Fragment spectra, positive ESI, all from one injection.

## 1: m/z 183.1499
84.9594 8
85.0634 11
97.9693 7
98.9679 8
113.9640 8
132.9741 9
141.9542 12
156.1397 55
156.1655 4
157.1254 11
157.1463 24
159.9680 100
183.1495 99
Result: Ion formula probably C10H19N2O+. Elutes at 266 s.

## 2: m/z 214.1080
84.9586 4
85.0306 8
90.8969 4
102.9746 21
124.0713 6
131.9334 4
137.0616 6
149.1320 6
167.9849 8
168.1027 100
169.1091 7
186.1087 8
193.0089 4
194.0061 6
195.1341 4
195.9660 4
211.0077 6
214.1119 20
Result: C10H16NO4+; most likely C10H15NO4 as [M+H]+. No structure assigned. Likely class: Carboxylic acids and derivatives. Estimated probability 0.82. Elutes at 223 s.
Ranked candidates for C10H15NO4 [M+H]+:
- kainic acid, C=C(C)C1CNC(C(=O)O)C1CC(=O)O, p=0.23
- other, p=0.77

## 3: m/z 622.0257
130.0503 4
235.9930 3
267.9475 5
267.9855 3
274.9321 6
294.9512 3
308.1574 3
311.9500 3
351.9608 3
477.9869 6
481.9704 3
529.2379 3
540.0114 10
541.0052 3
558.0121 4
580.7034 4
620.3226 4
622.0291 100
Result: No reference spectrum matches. No confident formula. Neutral losses: CH2O2 + H2O to 558.0121. By mass alone: 130.0503 C5H8NO3+. Elutes at 176 s.

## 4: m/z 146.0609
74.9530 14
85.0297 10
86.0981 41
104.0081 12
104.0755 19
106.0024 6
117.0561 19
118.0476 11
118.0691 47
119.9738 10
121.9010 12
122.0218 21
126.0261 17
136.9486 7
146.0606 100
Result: Ion formula probably C9H8NO+. This scan alone may not settle the call. Elutes at 103 s.

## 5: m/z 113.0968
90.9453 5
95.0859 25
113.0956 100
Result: Ion formula probably C7H13O+. Estimated probability 0.78. Elutes at 161 s.
Ranked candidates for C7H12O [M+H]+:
- 2-methylcyclohexanone, CC1CCCCC1=O, p=0.16
- 5-Methyl-5-hexen-2-one, C=C(C)CCC(C)=O, p=0.04
- other, p=0.80

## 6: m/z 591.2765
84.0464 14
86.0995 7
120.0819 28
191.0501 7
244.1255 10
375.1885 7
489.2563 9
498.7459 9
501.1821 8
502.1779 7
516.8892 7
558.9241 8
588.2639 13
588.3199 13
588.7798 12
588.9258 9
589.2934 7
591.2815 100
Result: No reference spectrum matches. No confident formula. By mass alone: 120.0819 C8H10N+. Elutes at 202 s.

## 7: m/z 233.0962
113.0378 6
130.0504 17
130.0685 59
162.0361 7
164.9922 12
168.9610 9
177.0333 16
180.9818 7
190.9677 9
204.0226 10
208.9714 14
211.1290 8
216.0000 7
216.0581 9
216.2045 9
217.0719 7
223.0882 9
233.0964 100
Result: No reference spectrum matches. No confident formula. Neutral losses: C4H8 to 177.0333. By mass alone: 130.0504 C5H8NO3+. Elutes at 157 s.

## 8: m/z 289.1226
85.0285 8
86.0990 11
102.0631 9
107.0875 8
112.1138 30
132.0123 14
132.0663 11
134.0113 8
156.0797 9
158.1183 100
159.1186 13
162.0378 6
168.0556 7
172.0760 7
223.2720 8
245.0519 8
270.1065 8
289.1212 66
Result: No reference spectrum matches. No confident formula. By mass alone: 132.0663 C5H10NO3+, 85.0285 C4H5O2+. Elutes at 179 s.

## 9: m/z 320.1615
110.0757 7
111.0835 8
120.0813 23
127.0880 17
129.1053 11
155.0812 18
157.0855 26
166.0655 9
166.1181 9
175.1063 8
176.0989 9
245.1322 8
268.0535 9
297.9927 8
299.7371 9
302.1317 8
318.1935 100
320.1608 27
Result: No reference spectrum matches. No confident formula. By mass alone: 127.0880 C6H11N2O+, 120.0813 C8H10N+. Elutes at 201 s.

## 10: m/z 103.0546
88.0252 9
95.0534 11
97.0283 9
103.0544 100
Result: Ion formula probably C8H7+. Elutes at 58 s.

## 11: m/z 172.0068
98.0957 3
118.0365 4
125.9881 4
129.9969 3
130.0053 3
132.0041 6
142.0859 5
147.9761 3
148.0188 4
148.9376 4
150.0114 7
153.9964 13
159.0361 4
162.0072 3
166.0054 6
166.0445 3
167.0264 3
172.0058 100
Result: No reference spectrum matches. No confident formula. Neutral losses: H2O to 153.9964, C2H2O to 129.9969. Elutes at 156 s.

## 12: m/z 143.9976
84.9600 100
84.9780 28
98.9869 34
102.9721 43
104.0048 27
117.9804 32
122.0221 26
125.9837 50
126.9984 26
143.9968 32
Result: Reads as inorganic or metal-containing ion. Estimated probability 0.80. Elutes at 112 s.

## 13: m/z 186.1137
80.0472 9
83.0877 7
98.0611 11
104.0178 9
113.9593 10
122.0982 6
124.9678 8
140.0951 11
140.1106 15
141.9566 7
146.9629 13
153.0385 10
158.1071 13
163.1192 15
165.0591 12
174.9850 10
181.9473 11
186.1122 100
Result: Ion formula probably C9H16NO3+. This scan alone may not settle the call. Elutes at 222 s.

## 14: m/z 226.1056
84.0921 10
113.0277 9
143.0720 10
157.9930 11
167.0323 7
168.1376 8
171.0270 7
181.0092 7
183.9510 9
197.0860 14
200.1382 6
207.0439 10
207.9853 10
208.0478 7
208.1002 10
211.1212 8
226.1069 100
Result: Ion formula probably C9H17NNaO4+. This ion alone may not settle the call. Elutes at 219 s.

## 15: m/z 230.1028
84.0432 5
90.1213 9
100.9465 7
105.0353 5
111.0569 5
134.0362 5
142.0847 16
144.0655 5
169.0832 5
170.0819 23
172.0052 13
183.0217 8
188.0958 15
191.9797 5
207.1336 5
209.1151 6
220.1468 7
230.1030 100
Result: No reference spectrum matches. No confident formula. Neutral losses: C2H4O2 to 170.0819. By mass alone: 144.0655 C6H10NO3+. Elutes at 193 s.

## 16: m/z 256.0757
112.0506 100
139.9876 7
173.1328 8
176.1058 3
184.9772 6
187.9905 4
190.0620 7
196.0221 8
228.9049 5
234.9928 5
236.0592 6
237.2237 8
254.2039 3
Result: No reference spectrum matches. No confident formula. By mass alone: 112.0506 C4H6N3O+. Elutes at 130 s.

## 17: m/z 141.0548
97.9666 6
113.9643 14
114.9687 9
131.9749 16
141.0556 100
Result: Ion formula probably C7H9O3+. Elutes at 203 s.

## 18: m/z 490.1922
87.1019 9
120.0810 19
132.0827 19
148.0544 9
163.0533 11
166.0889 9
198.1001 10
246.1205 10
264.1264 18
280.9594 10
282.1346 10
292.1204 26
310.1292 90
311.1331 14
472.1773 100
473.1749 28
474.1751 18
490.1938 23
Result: The ion is C21H32NO12+. This scan alone may not settle the call. Elutes at 90 s.

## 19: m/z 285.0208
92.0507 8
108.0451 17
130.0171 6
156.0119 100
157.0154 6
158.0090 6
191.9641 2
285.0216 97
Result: Likely Sulfachloropyridazine, Nc1ccc(S(=O)(=O)Nc2ccc(Cl)nn2)cc1 (C10H9ClN4O2S, [M+H]+). Likely class: Benzene and substituted derivatives. Estimated probability 0.89. Elutes at 224 s.
Ranked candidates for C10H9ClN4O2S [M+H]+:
- Sulfachloropyridazine, Nc1ccc(S(=O)(=O)Nc2ccc(Cl)nn2)cc1, p=0.89
- Sulfaclozine, Nc1ccc(S(=O)(=O)Nc2cncc(Cl)n2)cc1, p=0.04
- other, p=0.07

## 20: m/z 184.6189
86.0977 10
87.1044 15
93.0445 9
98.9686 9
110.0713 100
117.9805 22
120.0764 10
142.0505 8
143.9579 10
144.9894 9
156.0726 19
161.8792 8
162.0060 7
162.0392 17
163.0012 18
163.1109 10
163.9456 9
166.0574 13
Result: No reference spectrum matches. No confident formula. Elutes at 174 s.

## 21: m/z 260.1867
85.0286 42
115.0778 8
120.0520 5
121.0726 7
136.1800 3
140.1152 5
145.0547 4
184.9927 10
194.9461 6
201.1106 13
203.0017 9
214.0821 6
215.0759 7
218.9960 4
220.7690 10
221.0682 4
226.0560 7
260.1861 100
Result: Ion formula probably C13H26NO4+. Elutes at 211 s.

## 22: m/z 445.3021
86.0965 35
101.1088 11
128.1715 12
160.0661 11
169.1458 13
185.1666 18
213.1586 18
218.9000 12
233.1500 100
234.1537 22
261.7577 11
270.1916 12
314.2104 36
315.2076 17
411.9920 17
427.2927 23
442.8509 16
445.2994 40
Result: Ion formula probably C21H41N4O6+. Estimated probability 0.57. Elutes at 242 s.

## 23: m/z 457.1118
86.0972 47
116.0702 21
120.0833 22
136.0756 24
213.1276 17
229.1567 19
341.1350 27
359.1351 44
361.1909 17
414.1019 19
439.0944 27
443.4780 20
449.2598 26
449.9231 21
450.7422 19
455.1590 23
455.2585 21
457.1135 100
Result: Tentatively flavin mononucleotide, Cc1cc2nc3c(O)nc(=O)nc-3n(CC(O)C(O)C(O)COP(=O)(O)O)c2cc1C (C17H21N4O9P, [M+H]+). Elutes at 201 s.

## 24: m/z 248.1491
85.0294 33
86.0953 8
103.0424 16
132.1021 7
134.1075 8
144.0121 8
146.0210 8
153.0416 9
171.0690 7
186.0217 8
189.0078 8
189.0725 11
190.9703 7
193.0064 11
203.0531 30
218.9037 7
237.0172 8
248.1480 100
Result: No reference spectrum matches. No confident formula. Neutral losses: C6H10O5 to 86.0953. By mass alone: 85.0294 C4H5O2+. Elutes at 33 s.

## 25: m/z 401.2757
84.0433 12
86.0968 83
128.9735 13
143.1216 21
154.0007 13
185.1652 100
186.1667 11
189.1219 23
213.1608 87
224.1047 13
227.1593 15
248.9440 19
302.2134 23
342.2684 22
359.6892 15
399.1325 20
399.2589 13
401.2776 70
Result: Ion formula probably C19H37N4O5+. Estimated probability 0.64. Elutes at 239 s.

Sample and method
Species: Mus musculus
Acquired on: maXis
Study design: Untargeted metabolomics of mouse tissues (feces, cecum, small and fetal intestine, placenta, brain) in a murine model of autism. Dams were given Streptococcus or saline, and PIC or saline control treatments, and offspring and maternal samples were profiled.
Material: placenta
Study: CalTech murine model autism study
Keywords: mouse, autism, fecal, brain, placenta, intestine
